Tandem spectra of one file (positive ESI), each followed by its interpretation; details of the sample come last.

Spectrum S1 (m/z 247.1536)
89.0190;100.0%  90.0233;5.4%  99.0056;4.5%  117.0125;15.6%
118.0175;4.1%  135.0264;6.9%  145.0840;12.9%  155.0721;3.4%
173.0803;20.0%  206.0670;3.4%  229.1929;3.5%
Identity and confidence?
Ion formula probably C12H23O5+. A better scan would help confirm this. Much of the strong signal is not assigned to this ion. Retention 232 s.

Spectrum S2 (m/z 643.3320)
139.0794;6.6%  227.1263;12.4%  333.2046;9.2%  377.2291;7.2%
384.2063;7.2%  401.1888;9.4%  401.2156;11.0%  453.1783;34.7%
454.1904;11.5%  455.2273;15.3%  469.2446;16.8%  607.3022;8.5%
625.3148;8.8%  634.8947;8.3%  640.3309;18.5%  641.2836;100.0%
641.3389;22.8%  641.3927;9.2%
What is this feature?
Ion formula probably C30H52NaO13+. This ion alone may not settle the call. Much of the strong signal is not assigned to this ion. Retention 238 s.

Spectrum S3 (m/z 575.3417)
125.0929;14.6%  171.0999;25.2%[C9H15O3+]  189.1114;21.8%[C9H17O4+]  227.1272;71.9%[C12H19O4+]
228.1294;9.6%  245.1384;25.2%[C12H21O5+]  246.1431;9.4%  337.1040;16.0%
369.2276;59.5%[C20H33O6+]  387.2386;100.0%[C20H35O7+]  388.2408;22.0%  397.2202;15.4%[C21H33O7+]
415.2341;70.4%[C21H35O8+]  416.2339;17.2%  539.3194;46.6%[C29H47O9+ (loss of 2 H2O)]  540.3251;16.2%
557.3305;58.4%[C29H49O10+ (loss of H2O)]  558.3309;20.6%
Which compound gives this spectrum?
Ion formula probably C29H51O11+. Retention 235 s.

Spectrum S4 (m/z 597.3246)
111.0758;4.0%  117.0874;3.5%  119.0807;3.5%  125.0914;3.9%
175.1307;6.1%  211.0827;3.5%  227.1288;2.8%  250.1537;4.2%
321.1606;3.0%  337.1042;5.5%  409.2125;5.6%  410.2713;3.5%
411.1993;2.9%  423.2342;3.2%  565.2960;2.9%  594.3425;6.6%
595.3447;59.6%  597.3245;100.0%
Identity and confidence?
Composition C29H50NaO11+; not identified further. A better scan would help confirm this. Retention 237 s.

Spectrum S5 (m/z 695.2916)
184.0575;4.7%  211.1314;5.0%  293.1337;5.2%  294.1783;3.8%
337.1080;10.0%  351.2151;7.5%  365.1304;4.6%  379.2493;4.0%[C22H35O5+]
383.2014;4.0%  386.1478;5.4%  552.5325;4.0%  635.2719;11.4%[C32H43O13+ (loss of H5NaO2)]
636.2732;10.9%  691.4171;6.1%  692.3857;10.2%  693.3738;15.7%
693.4198;17.6%  695.2909;100.0%[C32H48NaO15+ precursor]
Best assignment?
Ion formula probably C32H48NaO15+. A better scan would help confirm this. Retention 230 s.

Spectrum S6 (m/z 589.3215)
189.1130;7.6%[C9H17O4+]  213.1104;34.1%[C11H17O4+]  227.1271;56.6%[C12H19O4+]  228.1279;9.8%
245.1371;7.6%[C12H21O5+]  383.2053;43.3%[C20H31O7+]  384.2107;13.2%  397.2235;24.5%[C21H33O7+]
398.2211;6.6%  401.2182;100.0%[C20H33O8+]  402.2204;28.5%  415.2308;44.7%[C21H35O8+]
416.2349;10.2%  535.2934;14.9%[C29H43O9+ (loss of 3 H2O)]  553.2999;45.8%[C29H45O10+ (loss of 2 H2O)]  554.3021;12.3%
571.3102;62.1%[C29H47O11+ (loss of H2O)]  572.3177;19.6%
Best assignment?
Ion formula probably C29H49O12+. Retention 232 s.

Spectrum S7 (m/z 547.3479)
125.0948;10.3%[C8H13O+]  171.0995;24.6%[C9H15O3+]  189.1122;15.4%[C9H17O4+]  217.1453;16.7%
227.1257;11.1%[C12H19O4+]  229.1412;7.5%[C12H21O4+]  245.1377;24.6%[C12H21O5+]  335.0909;16.8%
359.2408;37.9%[C19H35O6+]  360.2490;9.7%  369.2310;28.1%  371.2418;10.3%[C20H35O6+]
387.2371;100.0%[C20H35O7+]  388.2401;30.8%  511.3285;26.0%[C28H47O8+ (loss of 2 H2O)]  529.3371;44.7%[C28H49O9+ (loss of H2O)]
530.3437;22.0%  545.3398;32.9%
Best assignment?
Ion formula probably C28H51O10+. Retention 233 s.

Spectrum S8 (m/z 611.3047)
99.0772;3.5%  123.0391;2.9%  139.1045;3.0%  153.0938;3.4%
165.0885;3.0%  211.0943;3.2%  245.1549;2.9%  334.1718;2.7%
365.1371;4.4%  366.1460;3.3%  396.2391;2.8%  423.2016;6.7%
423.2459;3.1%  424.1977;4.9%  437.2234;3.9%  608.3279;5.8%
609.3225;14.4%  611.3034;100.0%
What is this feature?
Composition C29H48NaO12+; not identified further. This ion alone may not settle the call. Retention 233 s.

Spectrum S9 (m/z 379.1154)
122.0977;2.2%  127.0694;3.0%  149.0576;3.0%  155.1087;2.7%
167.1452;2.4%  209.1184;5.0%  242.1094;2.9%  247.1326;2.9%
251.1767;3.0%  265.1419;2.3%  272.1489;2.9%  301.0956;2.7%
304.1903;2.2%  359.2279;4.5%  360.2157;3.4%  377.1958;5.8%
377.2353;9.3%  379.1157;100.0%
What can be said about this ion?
Ion formula probably C20H20NaO6+. This spectrum alone may not be enough to confirm it. Retention 237 s.

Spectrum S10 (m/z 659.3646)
181.1204;38.4%[C11H17O2+]  227.1261;58.7%[C12H19O4+]  265.1435;35.2%[C15H21O4+]  397.2230;33.7%[C21H33O7+]
415.2356;60.9%  416.2371;27.9%  435.2431;73.9%  453.2471;93.8%[C24H37O8+]
454.2556;44.9%  471.2594;45.7%[C24H39O9+]  472.2646;32.3%  587.3179;36.6%[C33H47O9+ (loss of H8O4)]
605.3302;51.1%[C33H49O10+ (loss of 3 H2O)]  606.3342;45.7%  623.3443;70.7%[C33H51O11+ (loss of 2 H2O)]  624.3397;36.2%
641.3557;38.4%[C33H53O12+ (loss of H2O)]  657.3615;100.0%
Annotation?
Ion formula probably C33H55O13+. A better scan would help confirm this. Retention 233 s.

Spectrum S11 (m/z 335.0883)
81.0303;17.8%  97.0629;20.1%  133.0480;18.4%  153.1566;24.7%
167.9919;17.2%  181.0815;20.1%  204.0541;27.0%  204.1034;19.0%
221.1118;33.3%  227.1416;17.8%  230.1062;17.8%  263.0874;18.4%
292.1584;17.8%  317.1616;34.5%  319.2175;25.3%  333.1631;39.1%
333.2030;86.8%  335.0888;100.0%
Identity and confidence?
Ion formula probably C18H16NaO5+. This ion alone may not settle the call. Retention 234 s.

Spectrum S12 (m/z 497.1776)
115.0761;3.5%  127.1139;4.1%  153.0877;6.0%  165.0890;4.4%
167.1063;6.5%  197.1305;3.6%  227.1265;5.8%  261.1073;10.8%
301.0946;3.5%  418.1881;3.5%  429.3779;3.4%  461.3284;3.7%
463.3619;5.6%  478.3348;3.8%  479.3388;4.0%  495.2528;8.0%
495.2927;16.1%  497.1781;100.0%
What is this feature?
Composition C25H30NaO9+; not identified further. A better scan would help confirm this. Retention 234 s.

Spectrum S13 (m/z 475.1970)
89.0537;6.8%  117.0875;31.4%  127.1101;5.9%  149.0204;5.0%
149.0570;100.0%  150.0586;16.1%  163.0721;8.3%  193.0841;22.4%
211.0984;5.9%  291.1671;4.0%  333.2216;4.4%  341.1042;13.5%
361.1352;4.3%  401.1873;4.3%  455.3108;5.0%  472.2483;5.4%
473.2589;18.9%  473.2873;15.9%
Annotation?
Ion formula probably C25H31O9+. A better scan would help confirm this. Much of the strong signal is not assigned to this ion. Retention 237 s.

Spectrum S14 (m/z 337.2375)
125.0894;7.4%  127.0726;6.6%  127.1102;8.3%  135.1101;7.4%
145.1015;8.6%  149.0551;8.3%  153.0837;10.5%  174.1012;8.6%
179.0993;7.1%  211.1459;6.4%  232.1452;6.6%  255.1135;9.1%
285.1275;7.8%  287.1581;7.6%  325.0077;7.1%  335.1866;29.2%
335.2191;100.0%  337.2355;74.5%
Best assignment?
Ion formula probably C20H33O4+. A better scan would help confirm this. Retention 238 s.

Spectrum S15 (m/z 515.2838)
123.0778;5.7%[C6H12NaO+]  211.0962;6.1%[C11H15O4+]  245.0709;5.9%  245.1299;4.7%
261.1224;7.0%  266.1472;5.3%  267.1550;16.0%[C13H24NaO4+]  269.0836;4.9%[C9H17O9+]
269.1347;100.0%  270.1388;20.3%  288.1822;4.1%  314.1448;4.5%
361.1910;4.2%  399.2792;4.2%  461.3197;6.1%  495.2904;5.0%
499.2727;4.1%  513.2751;7.9%
Which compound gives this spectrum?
Tentatively dibutyl (s)-malate, CCCCOC(=O)CC(O)C(=O)OCCCC (C12H22O5, [2M+Na]+). This ion alone may not settle the call. Retention 233 s.

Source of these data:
Species: Homo sapiens
Mass spectrometer: maXis
Sample: material: skin; clinical group: healthy
Title: DrugMetabolism
Keywords: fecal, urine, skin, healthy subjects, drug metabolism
